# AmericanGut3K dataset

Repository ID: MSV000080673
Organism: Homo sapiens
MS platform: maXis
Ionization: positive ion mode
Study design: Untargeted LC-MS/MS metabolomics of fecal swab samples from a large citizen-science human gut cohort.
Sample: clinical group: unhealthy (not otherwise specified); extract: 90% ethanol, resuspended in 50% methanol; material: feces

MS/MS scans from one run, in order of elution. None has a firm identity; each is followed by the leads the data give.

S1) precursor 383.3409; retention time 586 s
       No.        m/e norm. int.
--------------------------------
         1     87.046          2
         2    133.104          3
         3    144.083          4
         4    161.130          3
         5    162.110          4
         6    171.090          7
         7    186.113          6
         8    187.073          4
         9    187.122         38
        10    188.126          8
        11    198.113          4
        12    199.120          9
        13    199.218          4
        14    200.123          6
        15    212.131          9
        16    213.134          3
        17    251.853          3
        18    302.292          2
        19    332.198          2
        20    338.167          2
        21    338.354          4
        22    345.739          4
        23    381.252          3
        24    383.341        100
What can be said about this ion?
Best ion formula, uncertain: C26H43N2+. A better scan would help confirm this.

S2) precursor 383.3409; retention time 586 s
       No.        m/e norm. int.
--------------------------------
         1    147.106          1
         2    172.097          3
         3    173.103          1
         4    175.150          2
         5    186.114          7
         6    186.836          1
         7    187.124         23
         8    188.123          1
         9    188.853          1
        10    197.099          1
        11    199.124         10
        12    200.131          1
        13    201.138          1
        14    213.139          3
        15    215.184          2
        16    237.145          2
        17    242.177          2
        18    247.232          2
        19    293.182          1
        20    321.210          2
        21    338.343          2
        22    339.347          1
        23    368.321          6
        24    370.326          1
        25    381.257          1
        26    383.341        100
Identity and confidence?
Best ion formula, uncertain: C26H43N2+. A better scan would help confirm this.

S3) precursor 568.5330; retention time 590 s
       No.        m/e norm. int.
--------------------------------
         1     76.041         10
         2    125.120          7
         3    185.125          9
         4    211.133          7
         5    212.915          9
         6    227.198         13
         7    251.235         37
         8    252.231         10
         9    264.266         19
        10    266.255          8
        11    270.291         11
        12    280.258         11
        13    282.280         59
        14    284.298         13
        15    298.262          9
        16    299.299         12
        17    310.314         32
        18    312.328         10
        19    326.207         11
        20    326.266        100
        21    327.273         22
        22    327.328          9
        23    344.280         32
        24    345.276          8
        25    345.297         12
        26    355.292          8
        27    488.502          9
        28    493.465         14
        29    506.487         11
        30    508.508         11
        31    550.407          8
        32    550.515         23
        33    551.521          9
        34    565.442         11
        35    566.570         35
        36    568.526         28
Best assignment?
Best ion formula, uncertain: C35H70NO4+. A better scan would help confirm this.

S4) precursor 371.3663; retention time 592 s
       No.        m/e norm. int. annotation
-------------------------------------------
         1     81.070         15    C6H9+
         2     83.085          5   C6H11+
         3     93.070          9    C7H9+
         4     95.087         25
         5     97.101          5   C7H13+
         6    108.092          5
         7    109.099          9
         8    110.106          5
         9    111.116         11   C8H15+
        10    121.101          7   C9H13+
        11    123.117         18   C9H15+
        12    135.118         17  C10H15+
        13    137.131         19  C10H17+
        14    147.122          5
        15    149.133         27  C11H17+
        16    163.148         32  C12H19+
        17    165.163          6  C12H21+
        18    177.162         11 C13H21+ (loss of C14H26)
        19    179.180          4 C13H23+ (loss of C14H24)
        20    189.161          7
        21    191.188          7
        22    203.182         14
        23    205.193         12
        24    207.218          8
        25    216.957          5
        26    219.213         15
        27    221.222          4
        28    245.221          9
        29    247.250          9
        30    249.259          6
        31    259.241          6 C19H31+ (loss of C8H16)
        32    261.255         20
        33    275.237          4
        34    315.306          7 C23H39+ (loss of C4H8)
        35    355.233          6
        36    371.368        100 precursor
Which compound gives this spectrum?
Composition C27H47+; not identified further. A better scan would help confirm this.

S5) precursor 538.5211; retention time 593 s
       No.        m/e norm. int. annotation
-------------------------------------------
         1    121.099          5
         2    239.171          4
         3    252.268          6 C17H34N+
         4    264.269        100 C18H34N+
         5    265.272         10
         6    266.256          4
         7    282.274         14
         8    283.281          6
         9    327.208          4
        10    445.377          4
        11    502.498          7 C34H64NO+ (loss of 2 H2O)
        12    520.509         90 C34H66NO2+ (loss of H2O)
        13    521.516         25
        14    521.993          5
        15    522.512         10
        16    536.444          6
        17    536.492          5
        18    538.517         12 precursor
Identity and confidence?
Likely the lipid Cer 34:1;O2 (C34H67NO3, [M+H]+). A better scan would help confirm this.

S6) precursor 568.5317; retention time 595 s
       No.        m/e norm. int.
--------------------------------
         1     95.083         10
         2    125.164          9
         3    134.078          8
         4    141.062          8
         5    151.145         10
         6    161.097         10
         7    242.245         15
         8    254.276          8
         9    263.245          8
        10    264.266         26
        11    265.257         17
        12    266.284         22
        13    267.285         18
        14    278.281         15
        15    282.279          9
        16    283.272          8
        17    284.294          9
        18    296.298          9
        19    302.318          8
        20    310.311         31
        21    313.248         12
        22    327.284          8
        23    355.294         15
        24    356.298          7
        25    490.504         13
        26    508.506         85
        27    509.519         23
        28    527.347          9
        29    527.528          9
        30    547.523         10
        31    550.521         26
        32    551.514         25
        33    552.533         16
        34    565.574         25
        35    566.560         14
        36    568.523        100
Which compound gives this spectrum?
Precursor loses H2O to 550.521. Candidate ion formulas, none certain: C35H70NO4+ (score 0.89, explains 43%). The first would be C35H69NO4 as [M+H]+. Under C35H70NO4+: assigned ions: 550.521 C35H68NO3+, 508.506 C33H66NO2+, 310.311 C20H40NO+, 284.294 C18H38NO+, 282.279 C18H36NO+, 266.284 C18H36N+, 264.266 C18H34N+. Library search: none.

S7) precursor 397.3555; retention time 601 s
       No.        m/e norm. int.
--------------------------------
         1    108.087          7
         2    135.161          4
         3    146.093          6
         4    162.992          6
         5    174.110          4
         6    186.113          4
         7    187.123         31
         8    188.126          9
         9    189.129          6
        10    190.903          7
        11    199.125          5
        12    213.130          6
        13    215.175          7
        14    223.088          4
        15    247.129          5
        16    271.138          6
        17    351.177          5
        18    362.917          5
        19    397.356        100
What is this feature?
Best ion formula, uncertain: C27H45N2+. A better scan would help confirm this.

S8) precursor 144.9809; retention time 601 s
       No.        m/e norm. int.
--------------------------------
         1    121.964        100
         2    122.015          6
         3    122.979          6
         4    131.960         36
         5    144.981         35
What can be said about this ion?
Best ion formula, uncertain: C2H7ClO3P+. A better scan would help confirm this. Some main peaks are unassigned, so the spectrum may be mixed.
